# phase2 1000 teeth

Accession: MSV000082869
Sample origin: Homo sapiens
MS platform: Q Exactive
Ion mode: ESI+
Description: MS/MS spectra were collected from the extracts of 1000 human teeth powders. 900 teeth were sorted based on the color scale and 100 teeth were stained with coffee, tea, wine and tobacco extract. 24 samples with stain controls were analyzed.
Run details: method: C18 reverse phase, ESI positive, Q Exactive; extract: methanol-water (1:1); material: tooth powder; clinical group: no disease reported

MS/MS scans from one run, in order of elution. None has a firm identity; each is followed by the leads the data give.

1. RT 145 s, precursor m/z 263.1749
98.096: 100% (C6H12N+ (loss of C9H11NO2))
120.081: 2%
125.096: 1%
142.086: 31% (C7H12NO2+ (loss of C8H11N))
148.075: 1%
189.112: 2%
227.127: 2%
240.061: 3%
263.175: 79% (precursor)
-> Ion formula probably C15H23N2O2+. Confidence 0.73.

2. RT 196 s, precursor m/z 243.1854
81.070: 4% (C6H9+ (loss of C10H14N2))
84.044: 5%
85.065: 4%
86.097: 20% (C5H12N+ (loss of C11H11N))
88.112: 3%
95.086: 5% (C7H11+ (loss of C9H12N2))
109.065: 21%
111.081: 4%
111.117: 8% (C8H15+ (loss of C8H8N2))
115.039: 4%
123.117: 5% (C9H15+ (loss of C7H8N2))
155.143: 7%
165.127: 6%
169.086: 27%
172.112: 68% (C12H14N+ (loss of C4H9N))
197.129: 8%
204.945: 4%
207.138: 4%
225.149: 8%
226.159: 100% (C16H20N+ (loss of NH3))
226.216: 68%
243.186: 96% (precursor)
-> Ion C16H23N2+, likely [M+H]+ of C16H22N2; structure open. A better scan would help confirm this. Confidence 0.82.
Chance of each structure for C16H22N2 [M+H]+: Lycodine, CC1CC2Cc3ncccc3C3(C1)NCCCC23 0.33 | none of these 0.67

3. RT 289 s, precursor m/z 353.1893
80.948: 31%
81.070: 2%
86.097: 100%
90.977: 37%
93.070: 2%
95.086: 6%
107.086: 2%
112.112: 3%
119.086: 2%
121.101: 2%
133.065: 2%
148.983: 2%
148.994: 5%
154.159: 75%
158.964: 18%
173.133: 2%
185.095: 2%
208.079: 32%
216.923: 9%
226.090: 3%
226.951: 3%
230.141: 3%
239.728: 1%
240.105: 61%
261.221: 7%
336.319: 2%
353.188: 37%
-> Fragments with one fitting formula: 154.159 C10H20N+, 95.086 C7H11+, 86.097 C5H12N+. Commonly read as 86.097 (leucine or isoleucine immonium), though other structures fit. Candidate ion formulas, none certain: C18H29N2O3S+ (score 0.10, explains 70%).

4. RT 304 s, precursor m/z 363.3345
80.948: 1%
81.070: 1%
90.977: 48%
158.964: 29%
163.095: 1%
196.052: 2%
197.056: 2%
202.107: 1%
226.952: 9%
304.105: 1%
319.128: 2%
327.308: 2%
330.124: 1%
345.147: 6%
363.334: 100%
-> The ion is C21H44N2NaO+. Another ion of the same compound would help confirm this.

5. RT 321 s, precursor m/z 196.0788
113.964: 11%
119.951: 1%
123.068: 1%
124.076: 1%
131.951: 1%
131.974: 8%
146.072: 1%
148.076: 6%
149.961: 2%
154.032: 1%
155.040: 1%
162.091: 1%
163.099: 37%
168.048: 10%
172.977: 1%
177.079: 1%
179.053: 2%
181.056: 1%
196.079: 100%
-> Precursor loses C2H4 to 168.048, CH4S to 148.076. Candidate ion formulas, none certain: C10H14NOS+ (score 0.89, explains 65%). Top candidate: [M+H]+ of C10H13NOS. Assuming C10H14NOS+: peaks explained: 179.053 C10H11OS+, 168.048 C8H10NOS+, 148.076 C9H10NO+.

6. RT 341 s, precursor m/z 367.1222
81.070: 10% (C6H9+)
95.086: 9% (C7H11+)
102.064: 6%
109.101: 6% (C8H13+)
121.101: 5% (C9H13+)
153.047: 12% (C9H10Cl+)
217.018: 100% (C10H11Cl2O+ (loss of C10H14O))
326.270: 12%
331.263: 21%
-> Ion formula probably C20H25Cl2O2+. Confidence 0.70.
